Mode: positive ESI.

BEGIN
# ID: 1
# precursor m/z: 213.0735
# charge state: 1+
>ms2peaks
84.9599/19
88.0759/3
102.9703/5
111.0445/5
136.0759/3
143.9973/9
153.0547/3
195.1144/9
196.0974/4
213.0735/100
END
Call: Ion formula probably C8H14NaO5+. This spectrum alone may not be enough to confirm it. tR 1.4 min.

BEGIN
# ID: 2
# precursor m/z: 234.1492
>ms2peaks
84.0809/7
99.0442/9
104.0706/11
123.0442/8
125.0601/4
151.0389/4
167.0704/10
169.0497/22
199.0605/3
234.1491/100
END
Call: Ion formula probably C14H20NO2+. (p = 0.85). tR 1.5 min.
Peaks:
84.0809 = C5H10N+
99.0442 = C5H7O2+
104.0706 = C4H10NO2+
123.0442 = C7H7O2+
125.0601 = C7H9O2+
234.1491 = precursor

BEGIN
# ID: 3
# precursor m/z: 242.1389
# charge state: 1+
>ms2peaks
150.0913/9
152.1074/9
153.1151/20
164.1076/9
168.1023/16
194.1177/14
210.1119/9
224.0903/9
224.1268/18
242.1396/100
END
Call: Ion C12H20NO4+, likely [M+H]+ of C12H19NO4; structure open. (p = 0.83). tR 1.5 min.
Peaks:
150.0913 = C9H12NO+ (loss of C3H8O3)
152.1074 = C9H14NO+ (loss of C3H6O3)
164.1076 = C10H14NO+ (loss of C2H6O3)
168.1023 = C9H14NO2+ (loss of C3H6O2)
194.1177 = C11H16NO2+ (loss of CH4O2)
210.1119 = C11H16NO3+ (loss of CH4O)
242.1396 = precursor

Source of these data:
Source given for the study: environmental samples
Acquired on: Q Exactive
This injection: method: C18 reverse phase, Q Exactive, positive ESI; setting: Station M; extract: solid phase extraction (PPL), methanol; material: dissolved organic matter from seawater (PPL extract)
Study: Lab ETNP 2017 and 2018
Keywords: DOM, marine metabolomes
Accession: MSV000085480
